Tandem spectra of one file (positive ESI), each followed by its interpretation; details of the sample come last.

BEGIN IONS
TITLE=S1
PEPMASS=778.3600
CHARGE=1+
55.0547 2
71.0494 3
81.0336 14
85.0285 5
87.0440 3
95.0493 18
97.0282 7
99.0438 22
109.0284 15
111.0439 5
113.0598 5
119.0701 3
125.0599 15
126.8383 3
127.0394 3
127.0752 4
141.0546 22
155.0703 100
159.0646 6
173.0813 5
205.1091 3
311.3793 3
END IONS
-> Low-mass fragments fit 155.0703 C8H11O3+, 141.0546 C7H9O3+, 125.0599 C7H9O2+, 95.0493 C6H7O+, 85.0285 C4H5O2+, 81.0336 C5H5O+. No confident formula. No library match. It comes off at 293 s.

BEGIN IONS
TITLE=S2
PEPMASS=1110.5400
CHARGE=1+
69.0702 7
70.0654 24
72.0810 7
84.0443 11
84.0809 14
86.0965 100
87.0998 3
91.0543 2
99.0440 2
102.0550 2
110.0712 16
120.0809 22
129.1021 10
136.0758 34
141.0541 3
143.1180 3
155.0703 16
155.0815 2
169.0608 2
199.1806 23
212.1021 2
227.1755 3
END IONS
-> Low-mass fragments fit 155.0703 C8H11O3+, 136.0758 C8H10NO+, 120.0809 C8H10N+, 110.0712 C5H8N3+, 86.0965 C5H12N+, 84.0809 C5H10N+, 84.0443 C4H6NO+, 72.0810 C4H10N+, 70.0654 C4H8N+, 69.0702 C5H9+. Commonly read as 136.0758 (tyrosine immonium), 120.0809 (phenylalanine immonium), 110.0712 (histidine immonium), though other structures fit. No confident formula. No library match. It comes off at 282 s.

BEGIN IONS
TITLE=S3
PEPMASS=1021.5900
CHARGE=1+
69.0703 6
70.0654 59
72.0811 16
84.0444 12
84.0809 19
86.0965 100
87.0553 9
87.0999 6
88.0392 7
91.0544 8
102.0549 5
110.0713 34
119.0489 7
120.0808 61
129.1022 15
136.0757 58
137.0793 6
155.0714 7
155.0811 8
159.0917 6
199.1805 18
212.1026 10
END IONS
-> Low-mass fragments fit 159.0917 C10H11N2+, 136.0757 C8H10NO+, 129.1022 C6H13N2O+, 120.0808 C8H10N+, 110.0713 C5H8N3+, 102.0549 C4H8NO2+, 91.0544 C7H7+, 88.0392 C3H6NO2+, 87.0553 C3H7N2O+, 86.0965 C5H12N+, 84.0809 C5H10N+, 84.0444 C4H6NO+, 72.0811 C4H10N+, 70.0654 C4H8N+, 69.0703 C5H9+. Commonly read as 136.0757 (tyrosine immonium), 120.0808 (phenylalanine immonium), 110.0713 (histidine immonium), though other structures fit. No confident formula. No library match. It comes off at 284 s.

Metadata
Sample origin: Homo sapiens
Acquired on: Q Exactive
Preparation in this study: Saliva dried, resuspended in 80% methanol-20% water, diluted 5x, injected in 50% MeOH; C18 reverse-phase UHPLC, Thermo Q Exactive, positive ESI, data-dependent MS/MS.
Time: 16:00 h
Material: saliva
Extract: 80% methanol
Dataset: SEED - Saliva Dataset
Tags: saliva, human, SEED
